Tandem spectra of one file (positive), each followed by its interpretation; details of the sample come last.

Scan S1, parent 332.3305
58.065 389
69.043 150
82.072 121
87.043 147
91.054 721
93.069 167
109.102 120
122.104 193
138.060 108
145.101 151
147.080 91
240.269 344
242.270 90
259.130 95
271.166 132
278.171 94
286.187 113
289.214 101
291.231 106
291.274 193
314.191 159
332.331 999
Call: [M]+ of C23H42N; a weak lead is Benzyl-dimethyl-tetradecylammonium, CCCCCCCCCCCCCC[N+](C)(C)Cc1ccccc1 or something close to it. RT = 3.4 min

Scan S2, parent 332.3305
58.065 248 C3H8N+
65.038 94 C5H5+
67.054 173 C5H7+
77.039 90 C6H5+
79.053 92
80.048 95
81.070 56 C6H9+
91.054 999 C7H7+
92.056 78
93.068 103
114.924 33
119.047 45
119.085 74 C9H11+
127.053 49
131.087 33
132.045 122
135.080 53
142.073 28
158.043 79
164.050 27
183.117 38
216.091 38
Call: [M]+ of C23H42N; a weak lead is Benzyl-dimethyl-tetradecylammonium, CCCCCCCCCCCCCC[N+](C)(C)Cc1ccccc1 or something close to it. Class: Benzene and substituted derivatives. RT = 3.4 min.
Ranked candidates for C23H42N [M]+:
Benzyl-dimethyl-tetradecylammonium, CCCCCCCCCCCCCC[N+](C)(C)Cc1ccccc1 (0.52)
dodecyl-dimethyl-(1-phenylpropan-2-yl)azanium, CCCCCCCCCCCC[N+](C)(C)C(C)Cc1ccccc1 (0.04)
dodecyl-dimethyl-(1-phenylpropyl)azanium, CCCCCCCCCCCC[N+](C)(C)C(CC)c1ccccc1 (0.03)
something else (0.41)

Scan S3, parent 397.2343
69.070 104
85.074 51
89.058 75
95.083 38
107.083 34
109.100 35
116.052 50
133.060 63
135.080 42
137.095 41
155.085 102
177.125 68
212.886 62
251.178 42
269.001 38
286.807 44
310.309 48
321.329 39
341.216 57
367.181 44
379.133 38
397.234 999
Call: Best ion formula, uncertain: C23H34NaO4+. RT = 3.4 min

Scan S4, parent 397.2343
57.070 902 C4H9+
58.073 527
59.049 848 C3H7O+
69.070 495 C5H9+
81.072 526
86.094 621
89.059 498
107.086 755 C8H11+
109.102 414 C8H13+
119.084 607 C9H11+
133.100 491 C10H13+
143.083 552
145.100 403 C11H13+
149.095 966 C10H13O+
159.117 804 C12H15+
183.116 999 C14H15+
219.039 469
233.086 470
255.996 374
264.184 574
293.078 589
294.075 384
Call: Best ion formula, uncertain: C23H34NaO4+. RT = 3.4 min

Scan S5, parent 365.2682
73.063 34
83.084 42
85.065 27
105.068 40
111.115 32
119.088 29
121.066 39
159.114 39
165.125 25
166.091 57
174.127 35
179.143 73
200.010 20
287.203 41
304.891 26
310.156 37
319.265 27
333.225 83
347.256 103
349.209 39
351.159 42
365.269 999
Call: Composition C22H37O4+; not identified further. RT = 3.4 min

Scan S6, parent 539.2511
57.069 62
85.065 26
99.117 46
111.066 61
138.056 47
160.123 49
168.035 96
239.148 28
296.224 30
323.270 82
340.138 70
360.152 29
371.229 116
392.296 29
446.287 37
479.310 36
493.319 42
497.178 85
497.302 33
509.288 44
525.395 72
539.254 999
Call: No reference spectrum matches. Formula: undetermined. Low-mass fragments fit 111.066 C4H7N4+, 99.117 C7H15+, 85.065 C5H9O+, 57.069 C4H9+. RT = 3.4 min

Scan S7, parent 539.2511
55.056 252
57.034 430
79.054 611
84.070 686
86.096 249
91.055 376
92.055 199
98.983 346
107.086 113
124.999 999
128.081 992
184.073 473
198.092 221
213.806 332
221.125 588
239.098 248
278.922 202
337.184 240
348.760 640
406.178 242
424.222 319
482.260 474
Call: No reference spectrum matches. Formula: undetermined. Low-mass fragments fit 128.081 C5H10N3O+, 107.086 C8H11+, 86.096 C5H12N+, 79.054 C6H7+, 57.034 C3H5O+. RT = 3.4 min

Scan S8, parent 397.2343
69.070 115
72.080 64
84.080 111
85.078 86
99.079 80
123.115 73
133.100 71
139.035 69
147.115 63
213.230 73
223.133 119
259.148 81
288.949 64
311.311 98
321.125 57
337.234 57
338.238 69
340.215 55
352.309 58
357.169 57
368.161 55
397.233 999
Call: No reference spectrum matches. Formula: undetermined. Low-mass fragments fit 133.100 C10H13+, 84.080 C5H10N+, 72.080 C4H10N+, 69.070 C5H9+. RT = 3.4 min

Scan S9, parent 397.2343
69.070 999 C5H9+
71.050 424 C4H7O+
73.027 492 C3H5O2+
79.053 814 C6H7+
95.086 772 C7H11+
107.083 376
113.094 307
119.086 519
122.101 316
132.079 528
135.117 306 C10H15+
138.054 334
146.104 334
160.088 295 C11H12O+•
163.074 377 C10H11O2+
171.117 424 C13H15+
235.085 602
255.174 541 C18H23O+
264.865 388
308.809 501
323.218 545
329.166 573
Call: Best ion formula, uncertain: C23H34NaO4+. RT = 3.4 min

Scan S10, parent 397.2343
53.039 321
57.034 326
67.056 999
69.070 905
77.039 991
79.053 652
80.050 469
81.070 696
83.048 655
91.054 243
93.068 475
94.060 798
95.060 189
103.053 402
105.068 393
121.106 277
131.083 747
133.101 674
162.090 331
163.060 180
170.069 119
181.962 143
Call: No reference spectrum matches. Formula: undetermined. Low-mass fragments fit 133.101 C10H13+, 95.060 C5H7N2+, 91.054 C7H7+, 81.070 C6H9+, 79.053 C6H7+, 77.039 C6H5+, 69.070 C5H9+, 57.034 C3H5O+, 53.039 C4H5+. RT = 3.4 min

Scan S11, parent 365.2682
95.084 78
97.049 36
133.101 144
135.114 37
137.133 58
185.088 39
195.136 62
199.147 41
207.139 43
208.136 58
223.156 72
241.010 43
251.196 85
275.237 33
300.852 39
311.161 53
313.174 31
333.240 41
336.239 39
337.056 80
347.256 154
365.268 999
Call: Best ion formula, uncertain: C22H37O4+. RT = 3.4 min

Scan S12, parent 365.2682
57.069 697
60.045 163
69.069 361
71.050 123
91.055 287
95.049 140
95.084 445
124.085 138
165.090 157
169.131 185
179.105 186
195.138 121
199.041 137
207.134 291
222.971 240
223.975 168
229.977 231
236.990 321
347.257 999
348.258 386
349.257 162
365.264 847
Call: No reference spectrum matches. Formula: undetermined. Mass differences fit H2O to 347.257. Low-mass fragments fit 95.049 C6H7O+, 91.055 C7H7+, 69.069 C5H9+, 60.045 C2H6NO+, 57.069 C4H9+. RT = 3.4 min

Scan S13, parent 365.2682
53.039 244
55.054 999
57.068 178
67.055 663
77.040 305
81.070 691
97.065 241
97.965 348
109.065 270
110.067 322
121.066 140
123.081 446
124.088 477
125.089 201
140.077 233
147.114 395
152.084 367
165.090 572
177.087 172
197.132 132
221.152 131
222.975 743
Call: Composition C22H37O4+; not identified further. RT = 3.4 min

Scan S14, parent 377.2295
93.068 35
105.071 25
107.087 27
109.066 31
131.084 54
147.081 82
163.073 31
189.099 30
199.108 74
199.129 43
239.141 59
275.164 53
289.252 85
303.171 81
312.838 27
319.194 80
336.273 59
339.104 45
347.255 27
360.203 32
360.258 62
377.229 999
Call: Best ion formula, uncertain: C20H34NaO5+. RT = 3.4 min

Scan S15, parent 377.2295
57.070 999 C4H9+
79.052 157
81.069 671 C6H9+
92.062 500 C7H8+•
105.067 140
107.084 627 C8H11+
117.070 237 C9H9+
131.083 339
145.064 138 C10H9O+
152.146 268
154.949 415
171.082 421
171.117 135 C13H15+
177.138 181
187.069 118
199.111 343 C14H15O+
217.878 230
234.161 243 C15H22O2+•
237.993 440
242.133 309
271.842 122
281.230 118
Call: Best ion formula, uncertain: C20H34NaO5+. RT = 3.4 min

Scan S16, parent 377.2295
55.054 669 C4H7+
57.069 291 C4H9+
67.054 807 C5H7+
68.998 186 C3HO2+
77.039 999 C6H5+
81.071 421
82.072 671
83.085 94 C6H11+
91.054 892 C7H7+
95.997 528
105.033 667 C7H5O+
117.068 138
120.973 384
122.952 572
131.083 198
142.077 238 C11H10+•
145.064 497 C10H9O+
146.007 243
149.097 308
151.073 433 C7H12NaO2+
152.087 404
152.961 108
Call: Best ion formula, uncertain: C20H34NaO5+. RT = 3.4 min.
Ranked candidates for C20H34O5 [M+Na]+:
dinoprost, CCCCCC(O)C=CC1C(O)CC(O)C1CC=CCCCC(=O)O (0.10)
something else (0.90)

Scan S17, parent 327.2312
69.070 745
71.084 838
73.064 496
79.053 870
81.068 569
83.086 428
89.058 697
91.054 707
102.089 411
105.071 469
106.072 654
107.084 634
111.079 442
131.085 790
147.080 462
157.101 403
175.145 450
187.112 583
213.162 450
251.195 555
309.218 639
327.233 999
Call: Best ion formula, uncertain: C22H31O2+. A better scan would help confirm this. RT = 3.4 min

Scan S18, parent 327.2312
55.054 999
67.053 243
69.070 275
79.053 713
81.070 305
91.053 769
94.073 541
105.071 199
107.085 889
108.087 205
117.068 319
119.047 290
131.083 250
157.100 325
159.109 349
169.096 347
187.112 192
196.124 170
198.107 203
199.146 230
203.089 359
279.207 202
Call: Best ion formula, uncertain: C22H31O2+. RT = 3.4 min

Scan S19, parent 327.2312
51.940 155
53.039 470 C4H5+
55.017 126 C3H3O+
57.070 265 C4H9+
66.043 135
67.054 424 C5H7+
68.015 236
71.048 362 C4H7O+
77.039 543
85.026 215
91.054 816 C7H7+
105.069 202 C8H9+
106.063 100
115.054 810 C9H7+
117.070 999 C9H9+
127.053 243 C10H7+
128.061 213 C10H8+•
129.069 420 C10H9+
142.074 142
144.086 185
155.045 117
155.080 220
Call: Best ion formula, uncertain: C22H31O2+. RT = 3.4 min

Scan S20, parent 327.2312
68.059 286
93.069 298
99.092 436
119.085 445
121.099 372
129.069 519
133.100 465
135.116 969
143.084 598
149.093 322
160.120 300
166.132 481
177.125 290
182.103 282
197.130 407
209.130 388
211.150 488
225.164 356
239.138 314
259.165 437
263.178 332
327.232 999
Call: Best ion formula, uncertain: C22H31O2+. RT = 3.4 min

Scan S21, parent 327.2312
71.049 282 C4H7O+
77.038 608 C6H5+
78.040 541
81.069 887 C6H9+
90.045 239 C7H6+•
91.054 999 C7H7+
103.054 206 C8H7+
105.069 666 C8H9+
110.035 246 C6H6O2+•
115.055 211 C9H7+
116.060 307
117.069 609 C9H9+
128.063 319
130.064 385
131.083 228
134.104 150
153.069 637 C12H9+
155.085 298 C12H11+
165.068 332 C13H9+
171.082 230
185.099 179
278.140 169
Call: C22H31O2+; most likely C22H30O2 as [M+H]+. No structure assigned. RT = 3.4 min.
Ranked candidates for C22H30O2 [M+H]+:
Anordiol, C#CC1(O)CC2CCC3C(CCC4(C)C3CCC4(O)C#C)C2(C)C1 (0.38)
C#CC1(O)CC2C3CCC4CC(O)(C#C)CC4(C)C3CCC2(C)C1 (0.08)
something else (0.54)

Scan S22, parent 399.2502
55.054 696 C4H7+
57.070 999 C4H9+
58.072 185
67.054 58 C5H7+
80.974 60 H2O3P+
81.071 93 C6H9+
83.011 142 C4H3O2+
85.064 95 C5H9O+
88.074 85
89.059 119 C4H9O2+
98.985 95
101.094 113
107.085 106 C8H11+
141.863 87
147.077 74
150.099 92
155.078 55
170.108 76
181.097 124 C7H18O3P+
182.057 53
183.960 62
277.200 59
Call: Tentatively Tri(butoxyethyl)phosphate, CCCCOCCOP(=O)(OCCOCCCC)OCCOCCCC (C18H39O7P, [M+H]+). RT = 3.5 min.
Ranked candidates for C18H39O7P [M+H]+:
Tri(butoxyethyl)phosphate, CCCCOCCOP(=O)(OCCOCCCC)OCCOCCCC (0.62)
something else (0.38)

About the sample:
Organism: Tunicata
Acquired on: 6545 Q-TOF LC/MS
Study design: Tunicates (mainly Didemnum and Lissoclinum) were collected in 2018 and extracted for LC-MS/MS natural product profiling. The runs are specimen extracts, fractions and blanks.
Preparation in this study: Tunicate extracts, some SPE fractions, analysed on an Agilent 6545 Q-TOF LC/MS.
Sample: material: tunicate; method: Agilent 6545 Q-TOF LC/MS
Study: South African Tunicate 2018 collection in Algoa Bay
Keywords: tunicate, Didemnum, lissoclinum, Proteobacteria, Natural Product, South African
